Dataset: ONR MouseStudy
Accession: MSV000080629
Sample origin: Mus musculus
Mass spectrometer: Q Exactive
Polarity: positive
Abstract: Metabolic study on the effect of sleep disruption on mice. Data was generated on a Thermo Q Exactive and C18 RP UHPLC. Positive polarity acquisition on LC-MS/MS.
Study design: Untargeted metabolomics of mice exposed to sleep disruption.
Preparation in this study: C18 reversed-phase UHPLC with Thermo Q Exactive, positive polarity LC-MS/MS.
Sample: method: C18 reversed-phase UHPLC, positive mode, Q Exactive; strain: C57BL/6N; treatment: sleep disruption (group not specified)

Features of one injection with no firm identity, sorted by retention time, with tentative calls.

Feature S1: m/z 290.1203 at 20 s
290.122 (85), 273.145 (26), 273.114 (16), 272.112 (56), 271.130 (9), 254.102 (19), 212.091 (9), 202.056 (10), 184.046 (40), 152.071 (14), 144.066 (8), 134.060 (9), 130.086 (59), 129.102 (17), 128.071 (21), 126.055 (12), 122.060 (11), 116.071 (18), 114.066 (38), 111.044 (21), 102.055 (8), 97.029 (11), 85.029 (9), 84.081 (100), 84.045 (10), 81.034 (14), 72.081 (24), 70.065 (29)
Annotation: Tentative formulas, best first: C10H21NNaO7+ (73% of fragment height). If right, neutral C10H21NO7, [M+Na]+. Under C10H21NNaO7+: assigned ions: 272.112 C10H19NNaO6+, 212.091 C10H14NO4+, 184.046 C4H10NO7+, 152.071 C8H10NO2+, 144.066 C6H10NO3+, 134.060 C8H8NO+, 130.086 C6H12NO2+, 128.071 C6H10NO2+, 126.055 C6H8NO2+, 122.060 C7H8NO+, 116.071 C5H10NO2+, 111.044 C6H7O2+, 102.055 C4H8NO2+, 97.029 C5H5O2+, 85.029 C4H5O2+, 84.081 C5H10N+, 84.045 C4H6NO+, 81.034 C5H5O+, 72.081 C4H10N+, 70.065 C4H8N+. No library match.

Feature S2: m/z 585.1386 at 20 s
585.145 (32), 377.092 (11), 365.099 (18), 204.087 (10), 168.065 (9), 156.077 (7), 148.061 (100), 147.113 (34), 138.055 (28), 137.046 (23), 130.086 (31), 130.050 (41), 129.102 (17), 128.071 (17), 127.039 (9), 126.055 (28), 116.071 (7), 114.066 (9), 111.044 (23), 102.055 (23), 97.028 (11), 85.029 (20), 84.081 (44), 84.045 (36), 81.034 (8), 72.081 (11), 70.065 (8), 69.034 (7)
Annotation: Fragments with one fitting formula: 130.050 C5H8NO3+, 116.071 C5H10NO2+, 102.055 C4H8NO2+, 85.029 C4H5O2+, 84.081 C5H10N+, 84.045 C4H6NO+, 72.081 C4H10N+, 70.065 C4H8N+. Often a marker: 84.081 (lysine or pipecolate immonium), 84.045 (glutamate or glutamine fragment); isomers are possible. No confident formula. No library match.

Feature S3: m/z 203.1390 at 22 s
203.138 (37, C9H19N2O3+ precursor), 186.112 (18, C9H16NO3+), 186.076 (22), 175.119 (15), 168.065 (15), 158.118 (50, C8H16NO2+), 157.134 (21, C8H17N2O+), 144.066 (50, C6H10NO3+), 142.086 (18, C7H12NO2+), 140.107 (59, C8H14NO+), 138.055 (81), 130.086 (32, C6H12NO2+), 129.102 (31, C6H13N2O+), 128.107 (35, C7H14NO+), 128.071 (22, C6H10NO2+), 126.055 (62, C6H8NO2+), 115.087 (16, C5H11N2O+), 114.066 (32), 100.076 (20, C5H10NO+), 98.060 (20, C5H8NO+), 96.044 (15, C5H6NO+), 87.044 (19, C4H7O2+), 86.097 (69, C5H12N+), 84.081 (100, C5H10N+), 84.045 (37, C4H6NO+), 72.081 (18, C4H10N+), 70.065 (42, C4H8N+), 60.045 (15, C2H6NO+)
Annotation: C9H19N2O3+; most likely C9H18N2O3 as [M+H]+. No structure assigned. Confidence 0.71.
